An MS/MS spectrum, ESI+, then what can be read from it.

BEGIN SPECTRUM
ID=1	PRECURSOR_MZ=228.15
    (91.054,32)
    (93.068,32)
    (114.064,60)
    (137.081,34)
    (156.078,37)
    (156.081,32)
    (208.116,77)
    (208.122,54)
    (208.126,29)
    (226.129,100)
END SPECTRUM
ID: By mass alone: 156.081 C11H10N+, 91.054 C7H7+. Eluted at 163 s.

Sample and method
Organism listed for the study: Water
Method: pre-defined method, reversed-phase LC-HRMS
Material: drinking water passive sampler extract
Accession: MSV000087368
